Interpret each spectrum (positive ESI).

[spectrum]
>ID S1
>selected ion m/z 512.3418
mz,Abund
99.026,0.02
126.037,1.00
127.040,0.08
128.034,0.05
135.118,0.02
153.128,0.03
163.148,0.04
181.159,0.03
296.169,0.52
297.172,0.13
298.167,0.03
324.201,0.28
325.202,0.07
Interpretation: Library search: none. Tentative formulas, best first: C28H50NO5S+ (89% of fragment height). If right, neutral C28H49NO5S, [M+H]+. If C28H50NO5S+: assigned ions: 324.201 C18H30NO2S+, 296.169 C16H26NO2S+, 128.034 C5H6NO3+, 126.037 C6H8NS+. Retention time: 523 s.

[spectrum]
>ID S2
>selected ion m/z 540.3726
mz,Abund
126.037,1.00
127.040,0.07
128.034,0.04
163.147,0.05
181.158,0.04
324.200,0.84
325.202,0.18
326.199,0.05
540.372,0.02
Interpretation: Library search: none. Tentative formulas, best first: C30H54NO5S+ (74% of fragment height). Retention time: 559 s.

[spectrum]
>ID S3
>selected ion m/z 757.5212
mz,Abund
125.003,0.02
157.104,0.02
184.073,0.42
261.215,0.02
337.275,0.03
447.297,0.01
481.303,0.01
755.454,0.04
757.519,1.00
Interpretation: Ion formula probably C41H75NO9P+. The selected precursor is its M+1 isotope peak. Retention time: 597 s.

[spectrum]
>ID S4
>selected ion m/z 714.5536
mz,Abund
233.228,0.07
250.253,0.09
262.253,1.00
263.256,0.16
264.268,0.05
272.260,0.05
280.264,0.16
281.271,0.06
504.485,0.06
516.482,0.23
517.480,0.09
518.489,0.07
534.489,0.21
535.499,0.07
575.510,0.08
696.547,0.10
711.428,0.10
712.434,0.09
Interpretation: A weak lead: HexCer 34:2;O3, C40H75NO9, [M+H]+. Retention time: 600 s.
Peaks: m/z 250.253 C17H32N+; m/z 262.253 C18H32N+; m/z 264.268 C18H34N+; m/z 280.264 C18H34NO+; m/z 534.489 C34H64NO3+

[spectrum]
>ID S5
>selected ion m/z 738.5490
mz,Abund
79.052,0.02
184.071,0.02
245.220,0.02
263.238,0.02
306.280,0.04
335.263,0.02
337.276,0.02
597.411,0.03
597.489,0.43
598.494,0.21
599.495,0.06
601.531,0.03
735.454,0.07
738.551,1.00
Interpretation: Probably HexCer 34:1;O3, C40H77NO9, as [M+Na]+. Another ion of the same compound would help confirm this. Retention time: 610 s.
Peaks: m/z 263.238 C18H31O+; m/z 306.280 C20H36NO+; m/z 597.489 C39H65O4+; m/z 738.551 C40H77NNaO9+ precursor

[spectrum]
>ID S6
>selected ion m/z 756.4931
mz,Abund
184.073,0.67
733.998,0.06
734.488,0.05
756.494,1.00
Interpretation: A weak lead: PC 36:8, C44H72NO8P, [M+H-H2O]+. A better scan would help confirm this. Retention time: 621 s.
Peaks: m/z 184.073 C5H15NO4P+; m/z 756.494 C44H71NO7P+ precursor

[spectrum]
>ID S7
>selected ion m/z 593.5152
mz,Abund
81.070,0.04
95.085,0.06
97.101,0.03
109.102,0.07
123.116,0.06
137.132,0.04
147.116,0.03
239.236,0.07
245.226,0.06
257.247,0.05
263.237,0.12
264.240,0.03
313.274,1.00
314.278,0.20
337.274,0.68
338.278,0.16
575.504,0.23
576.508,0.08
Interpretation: Ion formula probably C37H69O5+. Retention time: 639 s.
Peaks: m/z 95.085 C7H11+; m/z 109.102 C8H13+; m/z 137.132 C10H17+; m/z 239.236 C16H31O+; m/z 245.226 C18H29+; m/z 257.247 C16H33O2+; m/z 263.237 C18H31O+; m/z 313.274 C19H37O3+; m/z 337.274 C21H37O3+; m/z 575.504 C37H67O4+ loss of H2O

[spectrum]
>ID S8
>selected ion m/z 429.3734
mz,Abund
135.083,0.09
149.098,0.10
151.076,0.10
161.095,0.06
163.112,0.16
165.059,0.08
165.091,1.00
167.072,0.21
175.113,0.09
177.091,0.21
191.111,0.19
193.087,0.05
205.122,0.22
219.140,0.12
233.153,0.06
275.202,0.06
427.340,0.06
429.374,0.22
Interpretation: Ion formula probably C29H49O2+. Retention time: 641 s.
Possible structures (probability): Cc1c(C)c2c(c(C)c1O)C=CC(C)(CCCC(C)CCCC(C)CCCC(C)C)O2 as [M+H]+ (30%); Tocopherylquinone, CC1=C(C)C(=O)C(CCC(C)(O)CCCC(C)CCCC(C)CCCC(C)C)=C(C)C1=O as [M+H-H2O]+ (7%); something else (63%)
Peaks: m/z 151.076 C9H11O2+; m/z 161.095 C11H13O+; m/z 163.112 C11H15O+; m/z 165.091 C10H13O2+; m/z 175.113 C12H15O+; m/z 177.091 C11H13O2+; m/z 205.122 C13H17O2+; m/z 233.153 C15H21O2+; m/z 275.202 C18H27O2+; m/z 429.374 C29H49O2+ precursor

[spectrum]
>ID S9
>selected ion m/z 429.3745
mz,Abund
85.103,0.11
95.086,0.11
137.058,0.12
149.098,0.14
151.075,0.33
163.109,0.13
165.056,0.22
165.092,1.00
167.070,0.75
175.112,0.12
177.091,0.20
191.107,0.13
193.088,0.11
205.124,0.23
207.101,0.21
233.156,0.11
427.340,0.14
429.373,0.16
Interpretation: Ion formula C29H49O2+; adduct and structure open. A better scan would help confirm this. Retention time: 644 s.

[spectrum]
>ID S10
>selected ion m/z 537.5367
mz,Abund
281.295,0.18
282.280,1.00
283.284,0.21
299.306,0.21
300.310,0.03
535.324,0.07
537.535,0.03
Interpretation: [M+H]+ of C34H68N2O2; a weak lead is N-[2-(hexadecanoylamino)ethyl]hexadecanamide, CCCCCCCCCCCCCCCC(=O)NCCNC(=O)CCCCCCCCCCCCCCC or something close to it. Retention time: 719 s.
Possible structures for C34H68N2O2 [M+H]+ (probability): N-[2-(hexadecanoylamino)ethyl]hexadecanamide, CCCCCCCCCCCCCCCC(=O)NCCNC(=O)CCCCCCCCCCCCCCC (68%); something else (32%)
Peaks: m/z 281.295 C18H37N2+; m/z 282.280 C18H36NO+; m/z 299.306 C18H39N2O+; m/z 537.535 C34H69N2O2+ precursor

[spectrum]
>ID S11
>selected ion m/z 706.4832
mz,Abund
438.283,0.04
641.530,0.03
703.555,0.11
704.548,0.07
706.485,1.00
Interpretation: Ion formula probably C37H71NO9P+. The selected precursor is its M+2 isotope peak. Retention time: 738 s.

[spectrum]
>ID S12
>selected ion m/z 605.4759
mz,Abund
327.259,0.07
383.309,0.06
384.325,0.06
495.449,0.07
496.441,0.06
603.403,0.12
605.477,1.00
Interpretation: Ion formula C35H66NaO6+; adduct and structure open. A better scan would help confirm this. Retention time: 752 s.

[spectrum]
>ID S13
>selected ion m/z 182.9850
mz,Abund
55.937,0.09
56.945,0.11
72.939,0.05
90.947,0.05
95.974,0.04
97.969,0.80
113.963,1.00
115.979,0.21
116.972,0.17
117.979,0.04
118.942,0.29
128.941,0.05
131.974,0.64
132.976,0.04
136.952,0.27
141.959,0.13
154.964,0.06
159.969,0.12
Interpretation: Likely inorganic or metal-containing ion. Retention time: 804 s.

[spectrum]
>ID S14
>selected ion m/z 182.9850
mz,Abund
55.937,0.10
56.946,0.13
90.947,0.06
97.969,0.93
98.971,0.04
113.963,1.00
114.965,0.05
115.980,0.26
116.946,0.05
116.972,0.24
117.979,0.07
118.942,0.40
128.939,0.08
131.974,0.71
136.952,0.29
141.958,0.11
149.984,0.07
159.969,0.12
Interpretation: Likely inorganic or metal-containing ion. Retention time: 807 s.

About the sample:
Source given for the study: food metagenome
Mass spectrometer: maXis
Setting: solid material, frozen
Food category: food_source_plant
Method: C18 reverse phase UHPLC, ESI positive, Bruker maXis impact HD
Material: Breakfast_pastry_NFS
Extract: ethanol-water (19:1)
Study: GFOP - Food - Beverage - Data set 1
Keywords: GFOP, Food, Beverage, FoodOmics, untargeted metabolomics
